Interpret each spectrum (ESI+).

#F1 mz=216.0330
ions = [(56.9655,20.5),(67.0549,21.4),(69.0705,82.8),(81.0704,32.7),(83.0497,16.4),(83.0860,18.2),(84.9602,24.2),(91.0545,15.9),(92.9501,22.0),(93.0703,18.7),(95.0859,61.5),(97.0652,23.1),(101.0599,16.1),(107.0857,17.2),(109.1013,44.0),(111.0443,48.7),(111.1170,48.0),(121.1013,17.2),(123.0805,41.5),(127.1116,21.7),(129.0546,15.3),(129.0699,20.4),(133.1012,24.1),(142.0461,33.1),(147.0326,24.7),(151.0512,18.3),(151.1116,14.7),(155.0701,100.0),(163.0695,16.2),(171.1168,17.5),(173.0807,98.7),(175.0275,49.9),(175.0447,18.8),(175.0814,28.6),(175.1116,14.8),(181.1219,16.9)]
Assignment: Low-mass fragments fit 129.0546 C6H9O3+, 111.0443 C6H7O2+, 101.0599 C5H9O2+, 91.0545 C7H7+. No formula scored well. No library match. RT 36.2 min.

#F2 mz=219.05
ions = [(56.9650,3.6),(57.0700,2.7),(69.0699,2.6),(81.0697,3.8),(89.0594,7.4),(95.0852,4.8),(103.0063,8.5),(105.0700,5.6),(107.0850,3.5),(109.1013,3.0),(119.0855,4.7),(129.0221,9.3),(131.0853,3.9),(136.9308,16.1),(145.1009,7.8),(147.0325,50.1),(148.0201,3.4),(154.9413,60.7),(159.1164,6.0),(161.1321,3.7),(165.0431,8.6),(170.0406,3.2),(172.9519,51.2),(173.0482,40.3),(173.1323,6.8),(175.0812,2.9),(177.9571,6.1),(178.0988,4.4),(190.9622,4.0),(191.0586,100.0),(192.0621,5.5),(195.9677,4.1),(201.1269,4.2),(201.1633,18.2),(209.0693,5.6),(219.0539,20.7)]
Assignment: Low-mass fragments fit 89.0594 C4H9O2+. No formula scored well. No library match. RT 36.3 min.

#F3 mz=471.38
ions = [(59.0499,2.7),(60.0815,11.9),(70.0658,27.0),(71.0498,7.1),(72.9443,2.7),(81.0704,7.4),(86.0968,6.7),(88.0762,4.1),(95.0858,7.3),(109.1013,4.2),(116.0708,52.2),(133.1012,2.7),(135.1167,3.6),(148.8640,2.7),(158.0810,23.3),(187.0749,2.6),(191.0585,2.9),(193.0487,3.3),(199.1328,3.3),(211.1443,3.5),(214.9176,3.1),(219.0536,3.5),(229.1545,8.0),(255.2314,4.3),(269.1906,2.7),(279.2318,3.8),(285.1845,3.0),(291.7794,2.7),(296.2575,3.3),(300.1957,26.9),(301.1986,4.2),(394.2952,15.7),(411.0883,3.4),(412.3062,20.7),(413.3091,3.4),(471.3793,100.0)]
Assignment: Low-mass fragments fit 158.0810 C7H12NO3+, 135.1167 C10H15+, 133.1012 C10H13+, 116.0708 C5H10NO2+, 109.1013 C8H13+, 95.0858 C7H11+, 86.0968 C5H12N+. No formula scored well. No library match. RT 36.4 min.

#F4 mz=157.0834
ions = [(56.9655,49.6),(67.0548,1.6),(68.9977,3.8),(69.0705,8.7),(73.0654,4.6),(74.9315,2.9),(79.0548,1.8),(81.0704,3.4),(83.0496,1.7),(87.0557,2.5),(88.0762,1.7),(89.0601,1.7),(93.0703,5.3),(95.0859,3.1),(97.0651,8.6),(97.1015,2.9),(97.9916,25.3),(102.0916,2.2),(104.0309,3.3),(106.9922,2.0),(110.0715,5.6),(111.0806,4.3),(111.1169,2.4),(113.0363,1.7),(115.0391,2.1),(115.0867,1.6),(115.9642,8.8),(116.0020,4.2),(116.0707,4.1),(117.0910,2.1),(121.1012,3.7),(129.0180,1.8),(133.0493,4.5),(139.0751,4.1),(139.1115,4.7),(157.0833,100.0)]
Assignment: Low-mass fragments fit 116.0707 C5H10NO2+, 110.0715 C5H8N3+. No formula scored well. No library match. RT 36.4 min.

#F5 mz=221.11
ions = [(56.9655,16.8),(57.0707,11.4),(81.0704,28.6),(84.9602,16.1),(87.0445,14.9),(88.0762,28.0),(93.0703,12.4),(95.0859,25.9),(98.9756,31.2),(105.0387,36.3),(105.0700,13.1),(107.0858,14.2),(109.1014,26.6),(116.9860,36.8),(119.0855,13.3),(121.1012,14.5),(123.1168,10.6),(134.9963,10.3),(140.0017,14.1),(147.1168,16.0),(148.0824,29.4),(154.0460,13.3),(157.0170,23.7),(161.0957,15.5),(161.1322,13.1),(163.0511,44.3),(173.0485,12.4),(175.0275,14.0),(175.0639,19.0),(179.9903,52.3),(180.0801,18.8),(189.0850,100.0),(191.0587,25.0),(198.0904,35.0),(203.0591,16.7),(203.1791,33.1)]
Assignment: Low-mass fragments fit 161.1322 C12H17+, 147.1168 C11H15+, 119.0855 C9H11+, 109.1014 C8H13+, 107.0858 C8H11+, 105.0700 C8H9+, 95.0859 C7H11+. No formula scored well. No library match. RT 36.4 min.

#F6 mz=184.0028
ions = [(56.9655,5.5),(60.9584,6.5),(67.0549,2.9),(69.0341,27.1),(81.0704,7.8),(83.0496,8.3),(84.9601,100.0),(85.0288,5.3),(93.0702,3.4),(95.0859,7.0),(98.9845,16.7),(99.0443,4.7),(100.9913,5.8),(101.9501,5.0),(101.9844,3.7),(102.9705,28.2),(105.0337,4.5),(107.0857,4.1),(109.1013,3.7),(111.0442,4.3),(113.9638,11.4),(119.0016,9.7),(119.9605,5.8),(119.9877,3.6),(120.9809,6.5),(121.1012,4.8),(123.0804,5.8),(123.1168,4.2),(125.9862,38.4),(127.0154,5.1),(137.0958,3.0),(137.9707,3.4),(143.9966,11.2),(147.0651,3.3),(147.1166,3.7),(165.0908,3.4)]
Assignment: No formula scored well. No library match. RT 36.4 min.

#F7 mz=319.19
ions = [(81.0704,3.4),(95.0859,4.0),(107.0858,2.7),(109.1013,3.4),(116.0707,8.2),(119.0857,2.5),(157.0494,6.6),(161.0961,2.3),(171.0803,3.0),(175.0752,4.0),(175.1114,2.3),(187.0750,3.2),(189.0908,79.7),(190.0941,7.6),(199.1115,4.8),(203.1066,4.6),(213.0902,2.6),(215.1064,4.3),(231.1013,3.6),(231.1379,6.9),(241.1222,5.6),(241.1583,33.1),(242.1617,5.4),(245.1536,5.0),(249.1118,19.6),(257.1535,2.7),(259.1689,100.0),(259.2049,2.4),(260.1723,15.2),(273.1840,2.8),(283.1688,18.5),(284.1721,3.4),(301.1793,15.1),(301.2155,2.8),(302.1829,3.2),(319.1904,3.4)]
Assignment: Low-mass fragments fit 157.0494 C7H9O4+, 116.0707 C5H10NO2+. No formula scored well. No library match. RT 36.6 min.

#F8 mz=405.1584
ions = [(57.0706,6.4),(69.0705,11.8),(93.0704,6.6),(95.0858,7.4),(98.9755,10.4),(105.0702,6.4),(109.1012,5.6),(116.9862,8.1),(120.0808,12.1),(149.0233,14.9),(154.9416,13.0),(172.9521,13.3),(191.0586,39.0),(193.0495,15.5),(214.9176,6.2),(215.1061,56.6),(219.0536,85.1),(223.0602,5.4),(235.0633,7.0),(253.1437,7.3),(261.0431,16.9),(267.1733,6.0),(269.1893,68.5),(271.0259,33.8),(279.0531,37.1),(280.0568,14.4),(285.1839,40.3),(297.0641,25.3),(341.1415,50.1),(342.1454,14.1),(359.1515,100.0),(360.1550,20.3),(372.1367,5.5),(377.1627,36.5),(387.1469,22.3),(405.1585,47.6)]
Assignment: Low-mass fragments fit 120.0808 C8H10N+, 109.1012 C8H13+, 105.0702 C8H9+, 95.0858 C7H11+. No formula scored well. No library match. RT 36.6 min.

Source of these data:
Species: Aspergillus wentii
MS platform: Q Exactive
Study design: Fungal artificial chromosome mass spectrometry (FAC-MS) study in which Aspergillus species extracts are used to detect metabolites from heterologously expressed biosynthetic gene clusters. Runs cover A. aculeatus, A. terreus and A. wentii, four each.
Study: FAC-MS A terreus
MassIVE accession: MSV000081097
